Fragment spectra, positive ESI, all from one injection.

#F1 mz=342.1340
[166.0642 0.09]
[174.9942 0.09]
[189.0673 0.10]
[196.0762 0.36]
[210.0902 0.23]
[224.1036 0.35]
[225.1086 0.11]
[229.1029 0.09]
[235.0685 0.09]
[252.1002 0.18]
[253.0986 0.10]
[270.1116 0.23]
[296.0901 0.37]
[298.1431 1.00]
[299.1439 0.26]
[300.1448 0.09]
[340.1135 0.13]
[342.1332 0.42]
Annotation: Tentative composition C19H20NO5+. RT = 149 s.
Fragment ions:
  166.0642 C12H8N+
  196.0762 C13H10NO+
  210.0902 C14H12NO+
  224.1036 C12H16O4+•
  252.1002 C16H14NO2+ loss of C3H6O3
  270.1116 C16H16NO3+ loss of C3H4O2
  296.0901 C17H14NO4+ loss of C2H6O
  298.1431 C18H20NO3+ loss of CO2
  342.1332 C19H20NO5+ (precursor)

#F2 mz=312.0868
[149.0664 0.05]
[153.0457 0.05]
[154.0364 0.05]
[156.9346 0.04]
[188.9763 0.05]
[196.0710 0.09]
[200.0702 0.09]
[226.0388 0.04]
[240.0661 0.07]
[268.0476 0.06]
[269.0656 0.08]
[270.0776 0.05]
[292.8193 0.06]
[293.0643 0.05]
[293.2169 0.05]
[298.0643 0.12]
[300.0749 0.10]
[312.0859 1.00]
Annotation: Tentative composition C17H14NO5+. RT = 134 s

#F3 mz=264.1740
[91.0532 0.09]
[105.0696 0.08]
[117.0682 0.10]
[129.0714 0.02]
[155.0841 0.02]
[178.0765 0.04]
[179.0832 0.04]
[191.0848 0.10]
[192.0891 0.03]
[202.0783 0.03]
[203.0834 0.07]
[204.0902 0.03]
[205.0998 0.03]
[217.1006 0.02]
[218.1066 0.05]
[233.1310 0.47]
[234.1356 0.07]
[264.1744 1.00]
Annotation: Mass differences fit CH5N to 233.1310. Candidate ion formulas, none certain: C19H22N+ 0.86. If right, neutral C19H21N, [M+H]+. If C19H22N+: peaks explained: 233.1310 C18H17+, 205.0998 C16H13+, 191.0848 C15H11+, 105.0696 C8H9+, 91.0532 C7H7+. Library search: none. RT = 184 s

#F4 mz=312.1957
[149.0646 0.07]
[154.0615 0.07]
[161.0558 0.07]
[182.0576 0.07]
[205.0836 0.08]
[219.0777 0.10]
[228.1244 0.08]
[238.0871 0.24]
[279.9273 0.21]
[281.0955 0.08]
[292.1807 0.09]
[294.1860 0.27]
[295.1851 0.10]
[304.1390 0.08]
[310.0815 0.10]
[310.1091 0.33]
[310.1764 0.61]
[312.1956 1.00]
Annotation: Tentative composition C20H26NO2+. RT = 166 s

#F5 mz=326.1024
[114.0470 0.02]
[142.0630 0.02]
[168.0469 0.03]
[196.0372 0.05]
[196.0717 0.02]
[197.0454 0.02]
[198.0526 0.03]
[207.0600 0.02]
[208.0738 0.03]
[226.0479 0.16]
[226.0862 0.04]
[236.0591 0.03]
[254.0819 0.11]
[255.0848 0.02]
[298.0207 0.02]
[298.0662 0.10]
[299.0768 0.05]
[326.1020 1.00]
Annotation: Likely formula C18H15NO5 ([M+H]+, ion C18H16NO5+). RT = 122 s.
Fragment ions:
  114.0470 C9H6+•
  196.0372 C9H8O5+•
  196.0717 C10H12O4+•
  197.0454 C9H9O5+
  198.0526 C9H10O5+•
  208.0738 C11H12O4+•
  226.0862 C14H12NO2+
  254.0819 C15H12NO3+ loss of C3H4O2
  299.0768 C16H13NO5+•
  326.1020 C18H16NO5+ (precursor)
Chance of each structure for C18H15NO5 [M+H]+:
  CCOC(=O)n1c(-c2ccc(O)cc2)cc(=O)c2cc(O)ccc21: 0.22
  CCOC(=O)n1c(-c2ccc(O)cc2)cc(=O)c2ccc(O)cc21: 0.18
  CCOC(=O)n1c(-c2ccc(O)cc2)cc(=O)c2cccc(O)c21: 0.07
  ethyl 2-(3,4-dihydroxyphenyl)-4-oxoquinoline-1-carboxylate, CCOC(=O)n1c(-c2ccc(O)c(O)c2)cc(=O)c2ccccc21: 0.06
  CCOC(=O)n1c(-c2ccc(O)cc2)cc(=O)c2c(O)cccc21: 0.05
  not listed: 0.42
